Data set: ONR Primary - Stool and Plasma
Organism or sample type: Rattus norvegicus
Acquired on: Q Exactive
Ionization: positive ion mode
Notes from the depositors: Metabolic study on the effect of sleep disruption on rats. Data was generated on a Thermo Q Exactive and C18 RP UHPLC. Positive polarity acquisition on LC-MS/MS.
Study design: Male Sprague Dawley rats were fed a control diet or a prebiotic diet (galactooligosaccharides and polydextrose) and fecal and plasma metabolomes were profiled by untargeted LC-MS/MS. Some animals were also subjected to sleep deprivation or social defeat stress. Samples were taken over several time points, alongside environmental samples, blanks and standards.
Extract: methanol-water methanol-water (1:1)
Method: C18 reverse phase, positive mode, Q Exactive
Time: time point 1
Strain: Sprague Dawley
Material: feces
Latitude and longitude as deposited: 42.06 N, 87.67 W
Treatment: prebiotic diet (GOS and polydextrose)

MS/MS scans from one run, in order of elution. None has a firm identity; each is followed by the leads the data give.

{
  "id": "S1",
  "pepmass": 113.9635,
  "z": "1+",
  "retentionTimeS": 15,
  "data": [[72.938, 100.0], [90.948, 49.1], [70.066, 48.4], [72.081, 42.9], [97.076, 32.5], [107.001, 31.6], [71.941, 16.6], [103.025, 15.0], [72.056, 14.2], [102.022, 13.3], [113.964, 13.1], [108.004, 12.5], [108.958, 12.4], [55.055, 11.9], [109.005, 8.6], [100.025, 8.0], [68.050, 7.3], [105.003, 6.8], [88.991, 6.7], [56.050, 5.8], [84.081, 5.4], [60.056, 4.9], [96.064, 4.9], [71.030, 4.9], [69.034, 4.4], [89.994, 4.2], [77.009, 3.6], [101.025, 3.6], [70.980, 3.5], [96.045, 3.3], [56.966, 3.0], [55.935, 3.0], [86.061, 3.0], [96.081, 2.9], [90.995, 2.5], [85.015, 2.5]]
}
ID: Likely iron adduct ion: FeC2H4NO+. This scan alone may not settle the call.

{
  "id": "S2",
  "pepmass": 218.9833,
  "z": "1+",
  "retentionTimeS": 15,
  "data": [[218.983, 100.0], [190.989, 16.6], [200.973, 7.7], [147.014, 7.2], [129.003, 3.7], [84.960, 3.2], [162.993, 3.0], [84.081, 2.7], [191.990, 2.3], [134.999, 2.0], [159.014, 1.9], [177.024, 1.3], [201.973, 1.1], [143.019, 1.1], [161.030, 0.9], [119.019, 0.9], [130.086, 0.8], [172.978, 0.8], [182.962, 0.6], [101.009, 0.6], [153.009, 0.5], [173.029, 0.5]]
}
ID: Likely inorganic or metal-containing ion. This scan alone may not settle the call.

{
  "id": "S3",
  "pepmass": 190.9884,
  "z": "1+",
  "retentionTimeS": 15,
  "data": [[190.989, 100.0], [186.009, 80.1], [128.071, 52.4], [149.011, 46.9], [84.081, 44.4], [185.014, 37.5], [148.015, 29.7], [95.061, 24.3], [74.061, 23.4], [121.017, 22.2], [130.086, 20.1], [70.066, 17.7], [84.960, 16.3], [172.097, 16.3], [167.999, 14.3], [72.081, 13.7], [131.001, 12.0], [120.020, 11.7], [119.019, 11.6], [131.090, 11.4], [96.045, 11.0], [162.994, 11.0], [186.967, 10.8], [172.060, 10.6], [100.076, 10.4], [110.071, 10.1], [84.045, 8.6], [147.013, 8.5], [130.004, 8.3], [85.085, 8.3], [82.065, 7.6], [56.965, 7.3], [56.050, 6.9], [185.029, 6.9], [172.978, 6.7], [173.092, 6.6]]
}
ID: Precursor loses CO to 162.994. No formula scored well. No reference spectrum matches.

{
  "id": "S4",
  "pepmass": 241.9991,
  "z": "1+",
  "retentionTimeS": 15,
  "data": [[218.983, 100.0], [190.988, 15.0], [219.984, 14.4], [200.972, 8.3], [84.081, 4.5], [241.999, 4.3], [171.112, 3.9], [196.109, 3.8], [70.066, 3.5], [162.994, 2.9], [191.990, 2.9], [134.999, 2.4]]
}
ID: Likely inorganic or metal-containing ion.

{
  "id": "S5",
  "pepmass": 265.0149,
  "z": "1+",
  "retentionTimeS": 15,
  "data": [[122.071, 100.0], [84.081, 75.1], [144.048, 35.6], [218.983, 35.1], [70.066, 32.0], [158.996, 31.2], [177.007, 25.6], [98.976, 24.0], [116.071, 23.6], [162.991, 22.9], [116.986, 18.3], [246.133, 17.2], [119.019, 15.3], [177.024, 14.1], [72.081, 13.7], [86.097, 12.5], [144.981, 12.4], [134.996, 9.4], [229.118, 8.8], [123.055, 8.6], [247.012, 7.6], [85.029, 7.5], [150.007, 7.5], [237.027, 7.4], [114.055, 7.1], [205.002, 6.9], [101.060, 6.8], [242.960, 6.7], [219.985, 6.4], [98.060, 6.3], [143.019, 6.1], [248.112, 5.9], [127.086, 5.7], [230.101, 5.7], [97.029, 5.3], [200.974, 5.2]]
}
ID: Small ions: 97.029 C5H5O2+, 85.029 C4H5O2+, 70.066 C4H8N+. Possible markers: 70.066 (proline immonium). No formula scored well. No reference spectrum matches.

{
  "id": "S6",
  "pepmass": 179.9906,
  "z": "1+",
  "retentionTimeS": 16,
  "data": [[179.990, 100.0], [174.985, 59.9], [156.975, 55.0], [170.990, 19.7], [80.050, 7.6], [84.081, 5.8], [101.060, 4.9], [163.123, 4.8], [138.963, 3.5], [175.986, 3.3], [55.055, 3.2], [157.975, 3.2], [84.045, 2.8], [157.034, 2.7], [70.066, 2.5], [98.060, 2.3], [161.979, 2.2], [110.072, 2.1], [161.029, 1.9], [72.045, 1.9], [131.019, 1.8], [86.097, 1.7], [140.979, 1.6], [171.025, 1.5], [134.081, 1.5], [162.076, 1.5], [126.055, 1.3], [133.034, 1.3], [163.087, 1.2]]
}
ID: Likely inorganic or metal-containing ion.

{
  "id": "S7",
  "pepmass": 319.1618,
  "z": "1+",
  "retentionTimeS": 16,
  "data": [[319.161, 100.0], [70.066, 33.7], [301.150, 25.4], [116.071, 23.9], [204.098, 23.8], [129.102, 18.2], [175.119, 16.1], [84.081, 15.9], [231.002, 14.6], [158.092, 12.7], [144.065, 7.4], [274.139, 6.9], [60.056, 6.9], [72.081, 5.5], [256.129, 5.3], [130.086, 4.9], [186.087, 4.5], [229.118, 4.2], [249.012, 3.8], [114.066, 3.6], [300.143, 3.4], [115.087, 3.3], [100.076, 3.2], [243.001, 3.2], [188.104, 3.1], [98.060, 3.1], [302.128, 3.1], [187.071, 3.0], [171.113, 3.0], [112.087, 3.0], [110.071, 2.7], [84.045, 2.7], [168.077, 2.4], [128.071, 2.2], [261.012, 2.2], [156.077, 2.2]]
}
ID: Likely formula C12H22N4O6 ([M+H]+, ion C12H23N4O6+). Likely class: Carboxylic acids and derivatives.
Structure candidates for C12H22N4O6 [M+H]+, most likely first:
- 32% Imidazolone A, NC(CCCN=C1NC(=O)C(CC(O)C(O)CO)N1)C(=O)O
- 9% NC1=NC(CC(O)C(O)CO)C(=O)N1CCCC(N)C(=O)O
- 7% N=C1NC(=O)C(CC(O)C(O)CO)N1CCCC(N)C(=O)O
- 4% CC1(O)NC(=NCCCC(N)C(=O)O)NC(C)(C(=O)O)C1O
- 48% other
Peaks:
- 319.161 = C12H23N4O6+ precursor
- 301.150 = C12H21N4O5+ (H2O lost)
- 300.143 = C12H20N4O5+•
- 274.139 = C11H20N3O5+ (CH3NO lost)
- 256.129 = C11H18N3O4+ (CH5NO2 lost)
- 229.118 = C10H17N2O4+ (C2H6N2O2 lost)
- 204.098 = C7H14N3O4+ (C5H9NO2 lost)
- 188.104 = C7H14N3O3+ (C5H9NO3 lost)
- 187.071 = C7H11N2O4+ (C5H12N2O2 lost)
- 186.087 = C7H12N3O3+ (C5H11NO3 lost)
- 175.119 = C6H15N4O2+ (C6H8O4 lost)
- 171.113 = C8H15N2O2+ (C4H8N2O4 lost)
- 168.077 = C7H10N3O2+ (C5H13NO4 lost)
- 158.092 = C6H12N3O2+ (C6H11NO4 lost)
- 156.077 = C6H10N3O2+ (C6H13NO4 lost)
- 144.065 = C6H10NO3+ (C6H13N3O3 lost)
- 130.086 = C6H12NO2+ (C6H11N3O4 lost)
- 129.102 = C6H13N2O+ (C6H10N2O5 lost)
- 128.071 = C6H10NO2+ (C6H13N3O4 lost)
- 116.071 = C5H10NO2+
- 115.087 = C5H11N2O+
- 114.066 = C4H8N3O+
- 112.087 = C5H10N3+
- 110.071 = C5H8N3+
- 100.076 = C5H10NO+
- 98.060 = C5H8NO+
- 84.081 = C5H10N+
- 84.045 = C4H6NO+
- 72.081 = C4H10N+
- 70.066 = C4H8N+

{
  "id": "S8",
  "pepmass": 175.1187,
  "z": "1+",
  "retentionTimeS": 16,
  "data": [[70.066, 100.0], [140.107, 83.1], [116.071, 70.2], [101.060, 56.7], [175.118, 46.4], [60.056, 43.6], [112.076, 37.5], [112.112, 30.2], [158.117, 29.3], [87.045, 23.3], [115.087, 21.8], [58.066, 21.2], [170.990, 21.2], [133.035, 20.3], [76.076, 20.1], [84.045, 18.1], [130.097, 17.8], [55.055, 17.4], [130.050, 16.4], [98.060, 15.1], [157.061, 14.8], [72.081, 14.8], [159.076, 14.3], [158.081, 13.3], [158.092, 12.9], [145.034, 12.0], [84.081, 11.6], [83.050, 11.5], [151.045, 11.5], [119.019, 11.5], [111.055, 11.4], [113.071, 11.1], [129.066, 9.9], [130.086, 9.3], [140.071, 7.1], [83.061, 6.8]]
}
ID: Likely formula C6H14N4O2 ([M+H]+, ion C6H15N4O2+).
Structure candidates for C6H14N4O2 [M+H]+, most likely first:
- 28% Arginine, NC(N)=NCCCC(N)C(=O)O
- 72% other
Peaks:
- 175.118 = C6H15N4O2+ precursor
- 158.092 = C6H12N3O2+ (NH3 lost)
- 130.097 = C5H12N3O+ (CH3NO lost)
- 129.066 = C5H9N2O2+ (CH6N2 lost)
- 116.071 = C5H10NO2+ (CH5N3 lost)
- 115.087 = C5H11N2O+ (CH4N2O lost)
- 113.071 = C5H9N2O+ (CH6N2O lost)
- 111.055 = C5H7N2O+ (CH8N2O lost)
- 98.060 = C5H8NO+ (CH7N3O lost)
- 87.045 = C4H7O2+ (C2H8N4 lost)
- 84.081 = C5H10N+ (CH5N3O2 lost)
- 84.045 = C4H6NO+ (C2H9N3O lost)
- 83.061 = C4H7N2+ (C2H8N2O2 lost)
- 76.076 = C3H10NO+ (C3H5N3O lost)
- 72.081 = C4H10N+ (C2H5N3O2 lost)
- 70.066 = C4H8N+ (C2H7N3O2 lost)
- 58.066 = C3H8N+ (C3H7N3O2 lost)
- 55.055 = C4H7+ (C2H8N4O2 lost)

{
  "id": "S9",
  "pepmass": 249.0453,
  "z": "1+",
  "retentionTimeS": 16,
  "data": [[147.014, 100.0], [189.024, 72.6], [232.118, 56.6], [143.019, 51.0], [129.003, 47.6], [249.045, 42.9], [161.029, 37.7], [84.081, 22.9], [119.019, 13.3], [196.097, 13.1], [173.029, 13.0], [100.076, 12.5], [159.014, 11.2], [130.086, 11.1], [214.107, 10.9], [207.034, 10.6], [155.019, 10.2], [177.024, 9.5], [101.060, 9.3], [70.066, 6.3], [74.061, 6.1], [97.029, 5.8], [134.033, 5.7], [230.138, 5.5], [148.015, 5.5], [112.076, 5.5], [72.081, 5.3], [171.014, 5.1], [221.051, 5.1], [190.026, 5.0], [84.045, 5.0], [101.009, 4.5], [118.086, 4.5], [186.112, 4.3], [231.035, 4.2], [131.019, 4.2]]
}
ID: Precursor loses C2H2O to 207.034, C2H4O2 to 189.024. No formula scored well. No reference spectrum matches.

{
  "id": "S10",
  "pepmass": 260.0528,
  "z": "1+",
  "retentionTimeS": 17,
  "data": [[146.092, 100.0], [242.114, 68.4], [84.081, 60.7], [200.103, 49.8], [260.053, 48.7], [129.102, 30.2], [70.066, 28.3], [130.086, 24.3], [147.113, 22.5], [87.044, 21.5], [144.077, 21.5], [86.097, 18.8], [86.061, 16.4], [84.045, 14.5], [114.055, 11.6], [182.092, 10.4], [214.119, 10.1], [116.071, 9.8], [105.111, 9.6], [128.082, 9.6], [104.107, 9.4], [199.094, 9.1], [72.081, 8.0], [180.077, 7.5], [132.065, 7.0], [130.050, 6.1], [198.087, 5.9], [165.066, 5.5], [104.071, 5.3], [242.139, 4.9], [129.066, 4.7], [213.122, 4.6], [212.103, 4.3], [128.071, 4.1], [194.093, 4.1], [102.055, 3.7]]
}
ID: Best ion formula, uncertain: C8H15KNO6+. This ion alone may not settle the call.

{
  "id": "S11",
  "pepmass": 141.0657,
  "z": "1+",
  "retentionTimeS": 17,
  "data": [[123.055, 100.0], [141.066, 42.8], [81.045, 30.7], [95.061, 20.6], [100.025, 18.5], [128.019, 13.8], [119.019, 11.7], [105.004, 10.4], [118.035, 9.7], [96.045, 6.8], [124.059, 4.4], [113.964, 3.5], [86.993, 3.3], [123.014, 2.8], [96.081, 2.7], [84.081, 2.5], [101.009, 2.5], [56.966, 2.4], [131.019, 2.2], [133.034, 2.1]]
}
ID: Likely formula C6H8N2O2 ([M+H]+, ion C6H9N2O2+). This scan alone may not settle the call.
Structure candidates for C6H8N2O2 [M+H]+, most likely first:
- 44% imidazole propionate, O=C(O)CCc1c[nH]cn1
- 5% 2-(1,2-dihydropyrazin-2-yl)acetic acid, O=C(O)CC1C=NC=CN1
- 51% other
Peaks:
- 141.066 = C6H9N2O2+ precursor
- 123.055 = C6H7N2O+ (H2O lost)
- 96.045 = C5H6NO+ (CH3NO lost)
- 95.061 = C5H7N2+ (CH2O2 lost)
- 81.045 = C4H5N2+ (C2H4O2 lost)

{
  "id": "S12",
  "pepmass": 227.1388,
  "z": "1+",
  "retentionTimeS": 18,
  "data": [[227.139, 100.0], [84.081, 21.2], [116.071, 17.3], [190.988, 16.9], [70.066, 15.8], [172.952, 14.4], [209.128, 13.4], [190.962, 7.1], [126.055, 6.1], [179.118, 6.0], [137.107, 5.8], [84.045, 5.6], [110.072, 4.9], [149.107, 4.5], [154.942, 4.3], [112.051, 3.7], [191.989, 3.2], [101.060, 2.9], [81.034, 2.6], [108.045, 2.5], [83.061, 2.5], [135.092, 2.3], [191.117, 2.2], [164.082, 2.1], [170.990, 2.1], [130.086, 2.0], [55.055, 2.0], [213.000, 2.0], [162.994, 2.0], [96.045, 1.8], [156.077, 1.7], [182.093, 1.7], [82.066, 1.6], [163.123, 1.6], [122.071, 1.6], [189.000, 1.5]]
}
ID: Likely formula C11H18N2O3 ([M+H]+, ion C11H19N2O3+). This scan alone may not settle the call.
Peaks:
- 227.139 = C11H19N2O3+ precursor
- 209.128 = C11H17N2O2+ (H2O lost)
- 191.117 = C11H15N2O+ (2 H2O lost)
- 179.118 = C10H15N2O+ (CH4O2 lost)
- 163.123 = C10H15N2+ (CH2O2 + H2O lost)
- 149.107 = C9H13N2+ (C2H6O3 lost)
- 137.107 = C8H13N2+ (C3H6O3 lost)
- 135.092 = C8H11N2+ (C3H8O3 lost)
- 130.086 = C6H12NO2+ (C5H7NO lost)
- 126.055 = C6H8NO2+ (C5H11NO lost)
- 116.071 = C5H10NO2+ (C6H9NO lost)
- 108.045 = C6H6NO+ (C5H13NO2 lost)
- 101.060 = C5H9O2+ (C6H10N2O lost)
- 96.045 = C5H6NO+ (C6H13NO2 lost)
- 84.081 = C5H10N+ (C6H9NO3 lost)
- 84.045 = C4H6NO+ (C7H13NO2 lost)
- 83.061 = C4H7N2+ (C7H12O3 lost)
- 82.066 = C5H8N+ (C6H11NO3 lost)
- 81.034 = C5H5O+ (C6H14N2O2 lost)
- 70.066 = C4H8N+ (C7H11NO3 lost)
- 55.055 = C4H7+ (C7H12N2O3 lost)

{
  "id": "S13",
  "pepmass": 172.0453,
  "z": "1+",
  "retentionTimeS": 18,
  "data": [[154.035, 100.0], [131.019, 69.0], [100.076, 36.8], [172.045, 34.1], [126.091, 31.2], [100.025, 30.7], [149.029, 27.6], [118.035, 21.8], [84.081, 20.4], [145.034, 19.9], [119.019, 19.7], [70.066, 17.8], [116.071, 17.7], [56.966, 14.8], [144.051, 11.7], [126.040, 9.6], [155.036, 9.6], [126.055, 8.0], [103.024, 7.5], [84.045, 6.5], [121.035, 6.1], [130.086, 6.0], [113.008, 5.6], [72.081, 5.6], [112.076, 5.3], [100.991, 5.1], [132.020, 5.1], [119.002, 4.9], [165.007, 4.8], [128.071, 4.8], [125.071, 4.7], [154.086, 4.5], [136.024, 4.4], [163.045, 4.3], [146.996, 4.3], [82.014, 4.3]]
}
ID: Precursor loses H2O to 154.035, HCN to 145.034, CO to 144.051. No formula scored well. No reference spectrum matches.

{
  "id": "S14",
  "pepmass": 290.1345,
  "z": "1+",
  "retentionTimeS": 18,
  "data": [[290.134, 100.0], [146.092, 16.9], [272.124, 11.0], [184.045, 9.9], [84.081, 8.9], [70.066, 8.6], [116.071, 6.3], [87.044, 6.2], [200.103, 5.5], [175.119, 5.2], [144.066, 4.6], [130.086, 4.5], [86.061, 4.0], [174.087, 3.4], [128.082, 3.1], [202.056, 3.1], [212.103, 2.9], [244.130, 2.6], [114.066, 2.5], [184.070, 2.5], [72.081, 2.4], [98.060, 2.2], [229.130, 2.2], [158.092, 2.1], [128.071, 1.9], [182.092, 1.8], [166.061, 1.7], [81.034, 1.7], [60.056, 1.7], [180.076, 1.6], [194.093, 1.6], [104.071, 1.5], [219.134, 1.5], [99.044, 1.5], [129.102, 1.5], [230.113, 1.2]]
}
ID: Ion formula C11H20N3O6+; adduct and structure open. This scan alone may not settle the call.
Peaks:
- 290.134 = C11H20N3O6+ precursor
- 272.124 = C11H18N3O5+ (H2O lost)
- 244.130 = C10H18N3O4+ (CH2O2 lost)
- 219.134 = C9H19N2O4+ (C2HNO2 lost)
- 212.103 = C9H14N3O3+ (C2H6O3 lost)
- 200.103 = C8H14N3O3+ (C3H6O3 lost)
- 194.093 = C9H12N3O2+ (C2H8O4 lost)
- 182.092 = C8H12N3O2+ (C3H8O4 lost)
- 180.076 = C8H10N3O2+ (C3H10O4 lost)
- 174.087 = C6H12N3O3+ (C5H8O3 lost)
- 158.092 = C6H12N3O2+ (C5H8O4 lost)
- 146.092 = C5H12N3O2+ (C6H8O4 lost)
- 144.066 = C6H10NO3+ (C5H10N2O3 lost)
- 130.086 = C6H12NO2+ (C5H8N2O4 lost)
- 129.102 = C6H13N2O+ (C5H7NO5 lost)
- 128.082 = C5H10N3O+ (C6H10O5 lost)
- 128.071 = C6H10NO2+ (C5H10N2O4 lost)
- 116.071 = C5H10NO2+ (C6H10N2O4 lost)
- 114.066 = C4H8N3O+ (C7H12O5 lost)
- 104.071 = C4H10NO2+ (C7H10N2O4 lost)
- 99.044 = C5H7O2+ (C6H13N3O4 lost)
- 98.060 = C5H8NO+ (C6H12N2O5 lost)
- 87.044 = C4H7O2+
- 86.061 = C4H8NO+
- 84.081 = C5H10N+
- 81.034 = C5H5O+
- 72.081 = C4H10N+
- 70.066 = C4H8N+

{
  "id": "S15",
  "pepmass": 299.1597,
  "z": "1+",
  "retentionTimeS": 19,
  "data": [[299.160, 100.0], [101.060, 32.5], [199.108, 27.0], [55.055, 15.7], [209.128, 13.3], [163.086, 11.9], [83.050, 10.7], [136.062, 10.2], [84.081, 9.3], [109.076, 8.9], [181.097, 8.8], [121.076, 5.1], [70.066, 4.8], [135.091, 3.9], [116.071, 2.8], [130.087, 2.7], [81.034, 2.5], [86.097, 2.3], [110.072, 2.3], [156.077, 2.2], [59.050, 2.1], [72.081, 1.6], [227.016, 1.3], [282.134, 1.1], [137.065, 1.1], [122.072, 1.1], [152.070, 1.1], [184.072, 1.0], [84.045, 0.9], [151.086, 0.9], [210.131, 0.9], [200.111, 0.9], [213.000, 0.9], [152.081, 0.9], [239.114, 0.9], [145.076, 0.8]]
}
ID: Small ions: 136.062 C5H6N5+, 135.091 C8H11N2+, 130.087 C6H12NO2+, 121.076 C7H9N2+, 116.071 C5H10NO2+, 110.072 C5H8N3+, 109.076 C6H9N2+, 101.060 C5H9O2+, 86.097 C5H12N+, 84.081 C5H10N+, 83.050 C5H7O+, 81.034 C5H5O+, 70.066 C4H8N+, 59.050 C3H7O+. Possible markers: 136.062 (protonated adenine), 84.081 (lysine or pipecolate immonium). No formula scored well. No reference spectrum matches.

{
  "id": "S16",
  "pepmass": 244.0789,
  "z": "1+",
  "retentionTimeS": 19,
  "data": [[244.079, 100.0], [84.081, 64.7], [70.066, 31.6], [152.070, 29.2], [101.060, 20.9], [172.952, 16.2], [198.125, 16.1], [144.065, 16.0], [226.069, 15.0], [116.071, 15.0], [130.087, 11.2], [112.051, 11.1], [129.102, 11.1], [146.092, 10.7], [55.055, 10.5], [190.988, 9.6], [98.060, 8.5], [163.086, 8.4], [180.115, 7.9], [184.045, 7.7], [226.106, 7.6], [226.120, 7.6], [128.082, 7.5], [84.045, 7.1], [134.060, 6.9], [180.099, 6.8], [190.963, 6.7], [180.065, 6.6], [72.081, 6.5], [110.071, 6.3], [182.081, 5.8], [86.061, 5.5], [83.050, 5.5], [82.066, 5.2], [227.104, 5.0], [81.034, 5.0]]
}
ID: Likely formula C8H15NO6 ([M+Na]+, ion C8H15NNaO6+). This scan alone may not settle the call.
Structure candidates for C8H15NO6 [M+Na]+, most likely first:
- 20% N-acetylglucosamine, CC(=O)NC1C(O)OC(CO)C(O)C1O
- 11% CN(C=O)C1C(O)OC(CO)C(O)C1O
- 7% N-Acetyl-D-Mannosamine, CC(=O)NC(C=O)C(O)C(O)C(O)CO
- 62% other
Peaks:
- 244.079 = C8H15NNaO6+ precursor
- 226.069 = C8H13NNaO5+ (H2O lost)
- 152.070 = C8H10NO2+ (H5NaO4 lost)
- 144.065 = C6H10NO3+ (C2H5NaO3 lost)
- 134.060 = C8H8NO+ (H7NaO5 lost)
- 130.087 = C6H12NO2+ (C2H3NaO4 lost)
- 116.071 = C5H10NO2+ (C3H5NaO4 lost)
- 101.060 = C5H9O2+ (C3H6NNaO4 lost)
- 98.060 = C5H8NO+ (C3H7NaO5 lost)
- 86.061 = C4H8NO+ (C4H7NaO5 lost)
- 84.081 = C5H10N+ (C3H5NaO6 lost)
- 84.045 = C4H6NO+ (C4H9NaO5 lost)
- 83.050 = C5H7O+ (C3H8NNaO5 lost)
- 82.066 = C5H8N+ (C3H7NaO6 lost)
- 81.034 = C5H5O+ (C3H10NNaO5 lost)
- 72.081 = C4H10N+ (C4H5NaO6 lost)
- 70.066 = C4H8N+ (C4H7NaO6 lost)
- 55.055 = C4H7+ (C4H8NNaO6 lost)
